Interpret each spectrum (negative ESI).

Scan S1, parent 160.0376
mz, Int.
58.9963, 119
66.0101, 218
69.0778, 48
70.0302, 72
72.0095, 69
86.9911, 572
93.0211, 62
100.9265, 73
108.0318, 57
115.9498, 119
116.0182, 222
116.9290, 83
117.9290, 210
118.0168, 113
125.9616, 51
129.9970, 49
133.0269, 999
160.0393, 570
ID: Ion C5H2N7-, likely [M-H]- of C5H3N7; structure open. Confidence 0.79. Retention time: 304 s. Energy setting: 40.

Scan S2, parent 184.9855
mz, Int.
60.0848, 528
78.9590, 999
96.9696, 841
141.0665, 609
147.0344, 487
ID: Tentatively 2-phosphoglyceric acid, O=C(O)C(CO)OP(=O)(O)O or a related isomer (C3H7O7P, [M-H]-). Confidence 0.52. The spectrum may be mixed. Retention time: 305 s. Energy setting: 50.
Chance of each structure for C3H7O7P [M-H]-: 2-phosphoglyceric acid, O=C(O)C(CO)OP(=O)(O)O, p=46% | 3-phosphoglyceric acid, O=C(O)C(O)COP(=O)(O)O, p=34% | something else, p=20%
Assigned peaks: 78.9590 = O3P- | 96.9696 = H2O4P- (C3H4O3 lost)

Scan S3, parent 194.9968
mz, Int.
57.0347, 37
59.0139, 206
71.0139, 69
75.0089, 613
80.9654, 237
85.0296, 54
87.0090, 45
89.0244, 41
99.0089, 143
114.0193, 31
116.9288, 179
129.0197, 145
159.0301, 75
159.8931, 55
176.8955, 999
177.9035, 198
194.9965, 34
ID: By mass alone: 129.0197 C5H5O4-, 99.0089 C4H3O3-, 85.0296 C4H5O2-, 75.0089 C2H3O3-, 71.0139 C3H3O2-, 59.0139 C2H3O2-. The spectrum may be mixed. Retention time: 305 s. Energy setting: 40.

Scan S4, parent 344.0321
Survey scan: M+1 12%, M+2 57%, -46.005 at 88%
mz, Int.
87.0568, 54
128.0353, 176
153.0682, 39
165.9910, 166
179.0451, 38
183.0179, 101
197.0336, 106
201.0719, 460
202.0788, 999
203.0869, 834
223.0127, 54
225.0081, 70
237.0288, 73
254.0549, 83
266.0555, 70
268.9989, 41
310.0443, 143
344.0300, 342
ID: Losses from the precursor: H2S to 310.0443. By mass alone: 128.0353 C5H6NO3-, 87.0568 C3H7N2O-. Retention time: 305 s. Energy setting: 40.

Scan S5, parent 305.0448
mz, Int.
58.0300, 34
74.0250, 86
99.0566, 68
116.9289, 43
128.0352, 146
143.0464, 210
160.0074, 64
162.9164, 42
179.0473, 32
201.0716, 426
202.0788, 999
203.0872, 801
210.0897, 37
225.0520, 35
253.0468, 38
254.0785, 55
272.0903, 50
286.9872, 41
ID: By mass alone: 143.0464 C5H7N2O3-, 128.0352 C5H6NO3-, 99.0566 C4H7N2O-, 74.0250 C2H4NO2-. The spectrum may be mixed. Retention time: 306 s. Energy setting: 40.

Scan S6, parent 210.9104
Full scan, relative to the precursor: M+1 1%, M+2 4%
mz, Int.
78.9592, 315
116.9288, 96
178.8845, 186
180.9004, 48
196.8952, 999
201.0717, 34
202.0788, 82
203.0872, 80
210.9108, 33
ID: Reads as inorganic or metal-containing ion. Confidence 0.80. Retention time: 307 s. Energy setting: 40.

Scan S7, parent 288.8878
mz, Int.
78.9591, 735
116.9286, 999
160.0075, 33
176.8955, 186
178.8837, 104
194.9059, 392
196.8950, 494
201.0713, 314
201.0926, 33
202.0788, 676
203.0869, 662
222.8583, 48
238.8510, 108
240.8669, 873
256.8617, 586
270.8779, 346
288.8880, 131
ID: Reads as inorganic or metal-containing ion. Confidence 0.80. Retention time: 308 s. Energy setting: 40.

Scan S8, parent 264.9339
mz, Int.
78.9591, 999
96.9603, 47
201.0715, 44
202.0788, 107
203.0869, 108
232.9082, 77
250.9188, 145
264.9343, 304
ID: Reads as inorganic or metal-containing ion. Confidence 0.80. Retention time: 308 s. Energy setting: 40.

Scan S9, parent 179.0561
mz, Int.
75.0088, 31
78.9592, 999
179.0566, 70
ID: Tentative composition C6H11O6-. Much of the strong signal is not assigned to this ion. The spectrum may be mixed. Retention time: 308 s. Energy setting: 30.

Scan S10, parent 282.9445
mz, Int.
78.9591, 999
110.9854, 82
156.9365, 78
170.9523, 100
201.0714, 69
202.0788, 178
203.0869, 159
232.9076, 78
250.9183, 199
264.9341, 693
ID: Reads as inorganic or metal-containing ion. Confidence 0.80. Retention time: 308 s. Energy setting: 40.

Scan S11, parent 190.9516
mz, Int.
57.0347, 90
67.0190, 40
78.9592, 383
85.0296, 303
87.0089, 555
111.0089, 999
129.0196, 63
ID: No confident match or formula. The spectrum may be mixed. Retention time: 309 s. Energy setting: 40.

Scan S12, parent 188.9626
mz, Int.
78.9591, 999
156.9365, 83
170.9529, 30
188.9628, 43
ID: Tentative composition C2H6O6PS-. Confidence 0.69. Retention time: 309 s. Energy setting: 40.
Chance of each structure for C2H7O6PS [M-H]-: methoxysulfonylmethylphosphonic acid, COS(=O)(=O)CP(=O)(O)O, p=18% | COP(=O)(O)CS(=O)(=O)O (in silico), p=6% | something else, p=76%
Assigned peaks: 78.9591 = O3P- | 156.9365 = CH2O5PS- (CH4O lost) | 188.9628 = precursor

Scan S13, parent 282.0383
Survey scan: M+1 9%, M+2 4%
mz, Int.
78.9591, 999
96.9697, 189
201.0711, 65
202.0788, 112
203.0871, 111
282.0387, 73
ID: Tentative composition C8H13NO8P-. Confidence 0.69. Retention time: 310 s. Energy setting: 40.
Assigned peaks: 78.9591 = O3P- | 96.9697 = H2O4P- | 282.0387 = precursor

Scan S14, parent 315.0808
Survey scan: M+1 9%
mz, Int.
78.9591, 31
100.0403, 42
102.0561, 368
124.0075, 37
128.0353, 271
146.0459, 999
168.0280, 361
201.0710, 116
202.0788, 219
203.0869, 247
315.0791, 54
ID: By mass alone: 146.0459 C5H8NO4-, 128.0353 C5H6NO3-, 102.0561 C4H8NO2-. Retention time: 310 s. Energy setting: 40.

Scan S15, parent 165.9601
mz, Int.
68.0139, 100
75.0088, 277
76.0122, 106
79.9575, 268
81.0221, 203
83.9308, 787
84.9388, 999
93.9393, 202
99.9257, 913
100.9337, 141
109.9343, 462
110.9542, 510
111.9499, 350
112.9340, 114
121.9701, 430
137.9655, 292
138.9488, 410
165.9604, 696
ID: Reads as inorganic or metal-containing ion. Confidence 0.80. Retention time: 310 s. Energy setting: 40.

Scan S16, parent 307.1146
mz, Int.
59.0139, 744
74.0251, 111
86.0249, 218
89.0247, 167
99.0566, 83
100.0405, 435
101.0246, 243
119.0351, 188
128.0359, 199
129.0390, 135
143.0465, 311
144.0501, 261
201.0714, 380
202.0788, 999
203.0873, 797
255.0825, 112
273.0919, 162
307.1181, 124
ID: Tentative composition C11H19N2O8-. The spectrum may be mixed. Retention time: 311 s. Energy setting: 40.

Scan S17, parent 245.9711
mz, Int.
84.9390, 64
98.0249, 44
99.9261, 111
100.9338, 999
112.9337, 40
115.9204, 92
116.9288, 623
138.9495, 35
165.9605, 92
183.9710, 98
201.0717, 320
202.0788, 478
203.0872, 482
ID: Reads as inorganic or metal-containing ion. Confidence 0.80. Retention time: 311 s. Energy setting: 40.

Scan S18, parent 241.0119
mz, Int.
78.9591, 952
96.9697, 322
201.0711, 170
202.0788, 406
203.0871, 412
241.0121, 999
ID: Ion C6H10O8P-, likely [M-H]- of C6H11O8P; structure open. Confidence 0.84. Retention time: 311 s. Energy setting: 40.
Chance of each structure for C6H11O8P [M-H]-: O=P1(O)OC2OC(C(O)CO)C(O)C2O1, p=17% | Inositol cyclic phosphate, O=P1(O)OC2C(O)C(O)C(O)C(O)C2O1, p=12% | O=P1(O)OCC2OC(O)C(O)C(O)C2O1, p=4% | something else, p=67%
Assigned peaks: 78.9591 = O3P- | 96.9697 = H2O4P- | 241.0121 = precursor

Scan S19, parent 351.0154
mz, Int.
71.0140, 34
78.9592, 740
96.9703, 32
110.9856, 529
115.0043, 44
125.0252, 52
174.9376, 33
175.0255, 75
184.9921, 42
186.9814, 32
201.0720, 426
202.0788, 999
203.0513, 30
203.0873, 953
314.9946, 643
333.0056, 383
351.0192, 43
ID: Losses from the precursor: H2O to 333.0056, 2 H2O to 314.9946. Retention time: 312 s. Energy setting: 40.

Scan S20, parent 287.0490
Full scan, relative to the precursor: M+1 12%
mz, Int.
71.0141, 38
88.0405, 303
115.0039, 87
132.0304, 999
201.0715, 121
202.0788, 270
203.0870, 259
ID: By mass alone: 115.0039 C4H3O4-, 88.0405 C3H6NO2-. Retention time: 313 s. Energy setting: 40.

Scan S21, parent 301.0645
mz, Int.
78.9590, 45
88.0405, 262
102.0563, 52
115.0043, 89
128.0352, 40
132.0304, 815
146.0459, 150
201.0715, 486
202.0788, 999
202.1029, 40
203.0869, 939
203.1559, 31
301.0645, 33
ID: By mass alone: 146.0459 C5H8NO4-, 102.0563 C4H8NO2-, 88.0405 C3H6NO2-. Retention time: 313 s. Energy setting: 40.

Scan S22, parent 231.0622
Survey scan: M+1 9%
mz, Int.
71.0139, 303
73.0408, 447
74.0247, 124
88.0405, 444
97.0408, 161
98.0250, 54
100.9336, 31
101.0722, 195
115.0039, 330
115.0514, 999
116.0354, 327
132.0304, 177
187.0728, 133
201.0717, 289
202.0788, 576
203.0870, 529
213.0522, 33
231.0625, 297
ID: Tentatively 2-[(2-acetamidoacetyl)amino]butanedioic acid, CC(=O)NCC(=O)NC(CC(=O)O)C(=O)O or a related isomer (C8H12N2O6, [M-H]-). Likely class: Carboxylic acids and derivatives. Confidence 0.60. Retention time: 313 s. Energy setting: 40.
Chance of each structure for C8H12N2O6 [M-H]-: 2-[(2-acetamidoacetyl)amino]butanedioic acid, CC(=O)NCC(=O)NC(CC(=O)O)C(=O)O, p=60% | something else, p=40%
Assigned peaks: 71.0139 = C3H3O2- | 73.0408 = C2H5N2O- | 74.0247 = C2H4NO2- | 88.0405 = C3H6NO2- | 97.0408 = C4H5N2O- | 98.0250 = C4H4NO2- | 101.0722 = C4H9N2O- | 115.0039 = C4H3O4- | 115.0514 = C4H7N2O2- | 116.0354 = C4H6NO3- | 132.0304 = C4H6NO4- (C4H5NO2 lost) | 187.0728 = C7H11N2O4- (CO2 lost) | 231.0625 = precursor

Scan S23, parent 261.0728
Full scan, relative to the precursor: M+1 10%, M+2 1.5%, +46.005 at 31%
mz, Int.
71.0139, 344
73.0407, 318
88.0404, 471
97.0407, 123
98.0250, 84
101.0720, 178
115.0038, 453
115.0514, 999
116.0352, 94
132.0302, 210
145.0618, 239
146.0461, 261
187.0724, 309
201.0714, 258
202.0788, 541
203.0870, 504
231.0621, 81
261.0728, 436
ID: Tentative composition C9H13N2O7-. Confidence 0.58. Retention time: 314 s. Energy setting: 40.
Assigned peaks: 71.0139 = C3H3O2- | 73.0407 = C2H5N2O- | 88.0404 = C3H6NO2- | 97.0407 = C4H5N2O- | 98.0250 = C4H4NO2- | 101.0720 = C4H9N2O- | 115.0038 = C4H3O4- | 115.0514 = C4H7N2O2- | 116.0352 = C4H6NO3- | 132.0302 = C4H6NO4- | 145.0618 = C5H9N2O3- | 146.0461 = C5H8NO4- | 187.0724 = C7H11N2O4- (C2H2O3 lost) | 231.0621 = C8H11N2O6- (CH2O lost) | 261.0728 = precursor

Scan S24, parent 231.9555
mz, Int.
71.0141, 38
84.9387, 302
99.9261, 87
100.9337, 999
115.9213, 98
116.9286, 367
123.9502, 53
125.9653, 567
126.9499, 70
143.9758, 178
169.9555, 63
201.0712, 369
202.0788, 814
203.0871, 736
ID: Reads as inorganic or metal-containing ion. Confidence 0.65. Retention time: 314 s. Energy setting: 40.

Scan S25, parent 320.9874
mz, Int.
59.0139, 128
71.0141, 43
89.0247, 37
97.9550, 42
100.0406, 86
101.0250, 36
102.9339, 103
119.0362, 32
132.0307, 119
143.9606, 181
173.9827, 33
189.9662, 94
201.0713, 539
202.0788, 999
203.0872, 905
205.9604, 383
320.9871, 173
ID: By mass alone: 100.0406 C4H6NO2-, 59.0139 C2H3O2-. Retention time: 314 s. Energy setting: 40.

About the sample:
Instrument: Thermo Orbitrap Exploris 120
Sample: run type: pooled QC; chromatography: HILIC; Premier ZHILIC column (2.1 × 100 mm, 1.7 μm); material: Colon
Title: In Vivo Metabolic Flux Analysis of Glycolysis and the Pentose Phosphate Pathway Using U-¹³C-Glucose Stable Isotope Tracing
